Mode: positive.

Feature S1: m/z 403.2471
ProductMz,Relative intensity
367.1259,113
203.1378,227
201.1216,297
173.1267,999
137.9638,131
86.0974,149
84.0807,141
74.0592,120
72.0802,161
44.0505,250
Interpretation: Fragments with one fitting formula: 84.0807 C5H10N+, 72.0802 C4H10N+.

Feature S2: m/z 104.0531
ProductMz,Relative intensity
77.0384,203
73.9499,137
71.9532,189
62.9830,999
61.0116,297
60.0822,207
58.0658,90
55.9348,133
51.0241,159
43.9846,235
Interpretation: Best ion formula, uncertain: C4H10NS+. The call may need more than this one scan. Much of the strong signal is not assigned to this ion.

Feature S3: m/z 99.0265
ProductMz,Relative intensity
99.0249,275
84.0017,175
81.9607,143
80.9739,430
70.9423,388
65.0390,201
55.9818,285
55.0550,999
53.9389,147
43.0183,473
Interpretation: Best ion formula, uncertain: C5H7S+. The call may need more than this one scan. Much of the strong signal is not assigned to this ion.

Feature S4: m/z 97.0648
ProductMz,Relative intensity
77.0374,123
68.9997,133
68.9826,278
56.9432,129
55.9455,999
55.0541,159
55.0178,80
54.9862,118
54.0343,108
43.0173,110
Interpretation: The ion is C6H9O+. A better scan would help confirm this. Much of the strong signal is not assigned to this ion.

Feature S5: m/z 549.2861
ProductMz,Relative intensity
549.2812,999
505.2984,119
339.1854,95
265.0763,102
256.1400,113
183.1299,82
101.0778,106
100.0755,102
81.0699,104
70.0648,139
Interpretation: Fragments with one fitting formula: 100.0755 C5H10NO+, 81.0699 C6H9+, 70.0648 C4H8N+. Commonly read as 70.0648 (proline immonium), though other structures fit.

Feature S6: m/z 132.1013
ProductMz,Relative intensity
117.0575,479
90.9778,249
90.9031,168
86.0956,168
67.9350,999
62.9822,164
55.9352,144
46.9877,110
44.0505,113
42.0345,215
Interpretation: Losses from the precursor: CH2O2 to 86.0956.

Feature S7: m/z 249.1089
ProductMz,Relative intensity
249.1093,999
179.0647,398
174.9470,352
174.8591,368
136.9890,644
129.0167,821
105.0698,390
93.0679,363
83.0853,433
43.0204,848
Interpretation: Fragments with one fitting formula: 105.0698 C8H9+, 83.0853 C6H11+.

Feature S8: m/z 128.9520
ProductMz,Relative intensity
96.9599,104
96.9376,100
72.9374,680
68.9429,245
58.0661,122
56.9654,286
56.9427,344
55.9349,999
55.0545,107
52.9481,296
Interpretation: Likely inorganic or metal-containing ion. (p = 0.80).

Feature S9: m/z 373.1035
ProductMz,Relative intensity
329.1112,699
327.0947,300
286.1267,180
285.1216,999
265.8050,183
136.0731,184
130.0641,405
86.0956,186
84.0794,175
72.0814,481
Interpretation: No annotation.

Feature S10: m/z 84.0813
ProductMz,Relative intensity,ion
84.0809,675,C5H10N+ precursor
68.0493,117,C4H6N+ loss of CH4
65.0399,89,
56.9420,157,
56.0499,999,C3H6N+ loss of C2H4
55.9451,196,
55.9344,142,
51.9414,106,
42.0343,346,C2H4N+ loss of C3H6
41.0377,60,C3H5+ loss of C2H5N
Interpretation: Ion C5H10N+, likely [M+H]+ of C5H9N; structure open. (p = 0.85).
Structure candidates for C5H9N [M+H]+, most likely first: Pentanenitrile, CCCCC#N: 22%; 1,2,3,6-Tetrahydropyridine, C1=CCNCC1: 8%; Tetrahydropyridine, C1=CNCCC1: 3%; not listed: 67%

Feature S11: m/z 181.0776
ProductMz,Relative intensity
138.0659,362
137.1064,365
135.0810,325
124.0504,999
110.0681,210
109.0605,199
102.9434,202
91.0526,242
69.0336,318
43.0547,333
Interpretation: No confident match or formula.

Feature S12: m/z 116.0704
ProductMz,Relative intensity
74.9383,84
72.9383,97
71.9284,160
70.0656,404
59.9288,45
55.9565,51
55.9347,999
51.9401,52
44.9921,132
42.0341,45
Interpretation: The ion is C5H10NO2+. Much of the strong signal is not assigned to this ion.

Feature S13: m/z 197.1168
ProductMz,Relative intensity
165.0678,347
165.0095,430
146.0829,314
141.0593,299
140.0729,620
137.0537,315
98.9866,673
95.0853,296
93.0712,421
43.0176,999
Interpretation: Fragments with one fitting formula: 95.0853 C7H11+, 43.0176 C2H3O+.

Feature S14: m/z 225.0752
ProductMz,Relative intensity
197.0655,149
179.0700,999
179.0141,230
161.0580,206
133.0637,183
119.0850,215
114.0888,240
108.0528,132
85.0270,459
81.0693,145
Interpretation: Losses from the precursor: CH2O2 to 179.0700, CH2O2 + H2O to 161.0580. Fragments with one fitting formula: 119.0850 C9H11+, 81.0693 C6H9+.

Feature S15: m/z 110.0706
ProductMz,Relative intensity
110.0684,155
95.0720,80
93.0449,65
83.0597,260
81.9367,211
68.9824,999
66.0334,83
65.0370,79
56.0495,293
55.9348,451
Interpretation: Losses from the precursor: HCN to 83.0597. Fragments with one fitting formula: 93.0449 C5H5N2+, 66.0334 C4H4N+, 56.0495 C3H6N+.

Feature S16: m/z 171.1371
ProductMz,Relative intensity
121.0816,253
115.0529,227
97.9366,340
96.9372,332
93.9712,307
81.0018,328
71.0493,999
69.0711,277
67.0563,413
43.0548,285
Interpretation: Fragments with one fitting formula: 71.0493 C4H7O+.

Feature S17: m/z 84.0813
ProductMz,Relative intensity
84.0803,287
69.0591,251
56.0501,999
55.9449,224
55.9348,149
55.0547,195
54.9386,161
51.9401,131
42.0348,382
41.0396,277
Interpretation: Losses from the precursor: C2H4 to 56.0501, C3H6 to 42.0348.

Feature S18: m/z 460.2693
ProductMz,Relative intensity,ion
412.1968,89,
399.2898,90,
266.1479,107,
240.1317,720,
171.1099,123,
159.0770,136,
144.0769,129,
73.0852,178,
72.0813,999,C4H10N+
70.0286,165,C3H4NO+
Interpretation: Best ion formula, uncertain: C26H38NO6+. (p = 0.60).

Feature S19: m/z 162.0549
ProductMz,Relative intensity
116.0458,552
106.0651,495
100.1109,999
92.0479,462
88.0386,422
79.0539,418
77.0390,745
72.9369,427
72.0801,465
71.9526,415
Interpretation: Ion C9H8NO2+, likely [M+H]+ of C9H7NO2; structure open.

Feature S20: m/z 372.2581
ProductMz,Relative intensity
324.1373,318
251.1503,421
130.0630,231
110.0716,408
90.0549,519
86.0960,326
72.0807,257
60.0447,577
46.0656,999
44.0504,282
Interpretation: Fragments with one fitting formula: 110.0716 C5H8N3+, 90.0549 C3H8NO2+, 86.0960 C5H12N+, 72.0807 C4H10N+, 60.0447 C2H6NO+. Commonly read as 110.0716 (histidine immonium), 86.0960 (leucine or isoleucine immonium), though other structures fit.

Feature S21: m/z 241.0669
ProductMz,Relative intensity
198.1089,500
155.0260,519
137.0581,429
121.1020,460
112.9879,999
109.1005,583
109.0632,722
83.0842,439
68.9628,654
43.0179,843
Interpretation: Fragments with one fitting formula: 43.0179 C2H3O+.

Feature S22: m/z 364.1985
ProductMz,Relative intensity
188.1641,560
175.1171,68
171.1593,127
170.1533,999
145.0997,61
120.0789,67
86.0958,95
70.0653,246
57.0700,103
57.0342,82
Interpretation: Fragments with one fitting formula: 170.1533 C10H20NO+, 70.0653 C4H8N+, 57.0700 C4H9+. Commonly read as 70.0653 (proline immonium), though other structures fit.

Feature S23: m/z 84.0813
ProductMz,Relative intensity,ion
84.0807,212,C5H10N+ precursor
68.0488,75,C4H6N+ loss of CH4
56.9427,117,
56.0497,999,C3H6N+ loss of C2H4
55.9338,84,
54.9482,153,
42.0345,154,C2H4N+ loss of C3H6
41.0389,703,C3H5+ loss of C2H5N
41.0257,121,
40.9697,81,
Interpretation: Ion C5H10N+, likely [M+H]+ of C5H9N; structure open. (p = 0.83).
Structure candidates for C5H9N [M+H]+, most likely first: Pentanenitrile, CCCCC#N: 21%; 1,2,3,6-Tetrahydropyridine, C1=CCNCC1: 8%; Tetrahydropyridine, C1=CNCCC1: 3%; not listed: 68%

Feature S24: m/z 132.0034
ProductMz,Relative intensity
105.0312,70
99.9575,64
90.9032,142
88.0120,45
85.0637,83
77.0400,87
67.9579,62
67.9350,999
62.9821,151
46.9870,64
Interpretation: Likely inorganic or metal-containing ion. (p = 0.80).

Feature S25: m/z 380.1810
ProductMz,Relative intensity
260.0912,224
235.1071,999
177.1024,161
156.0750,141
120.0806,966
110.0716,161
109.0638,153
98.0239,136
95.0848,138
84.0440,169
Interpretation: Losses from the precursor: C8H13NO5 to 177.1024. Fragments with one fitting formula: 120.0806 C8H10N+, 110.0716 C5H8N3+, 98.0239 C4H4NO2+, 84.0440 C4H6NO+. Commonly read as 120.0806 (phenylalanine immonium), 110.0716 (histidine immonium), 84.0440 (glutamate or glutamine fragment), though other structures fit.

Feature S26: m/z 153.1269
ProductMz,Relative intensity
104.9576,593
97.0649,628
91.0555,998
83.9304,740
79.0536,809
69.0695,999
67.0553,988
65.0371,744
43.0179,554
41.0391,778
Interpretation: Losses from the precursor: C4H8 to 97.0649. Fragments with one fitting formula: 97.0649 C6H9O+, 69.0695 C5H9+, 43.0179 C2H3O+.

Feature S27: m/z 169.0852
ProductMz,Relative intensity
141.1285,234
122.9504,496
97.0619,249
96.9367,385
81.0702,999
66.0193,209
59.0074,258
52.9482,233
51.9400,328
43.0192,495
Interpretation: Fragments with one fitting formula: 81.0702 C6H9+.

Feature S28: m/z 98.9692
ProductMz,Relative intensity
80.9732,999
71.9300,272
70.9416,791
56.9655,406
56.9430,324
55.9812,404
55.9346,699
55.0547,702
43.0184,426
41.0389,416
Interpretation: Likely inorganic or metal-containing ion. (p = 0.80).

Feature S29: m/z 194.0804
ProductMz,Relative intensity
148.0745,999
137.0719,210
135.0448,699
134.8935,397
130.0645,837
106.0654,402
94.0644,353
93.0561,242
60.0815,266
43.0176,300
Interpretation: Losses from the precursor: CH2O2 to 148.0745, CH2O2 + H2O to 130.0645. Fragments with one fitting formula: 130.0645 C9H8N+, 106.0654 C7H8N+, 43.0176 C2H3O+. Commonly read as 130.0645 (indole methylene), though other structures fit.

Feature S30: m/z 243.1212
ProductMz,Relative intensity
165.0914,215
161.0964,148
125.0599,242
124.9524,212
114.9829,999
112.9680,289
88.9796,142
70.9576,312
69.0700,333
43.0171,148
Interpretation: Fragments with one fitting formula: 125.0599 C7H9O2+, 69.0700 C5H9+.

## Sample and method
Organism: Homo sapiens
Acquired on: 6545 Q-TOF LC/MS
Study: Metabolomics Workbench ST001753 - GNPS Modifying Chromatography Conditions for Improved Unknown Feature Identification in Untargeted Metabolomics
Tags: GNPS
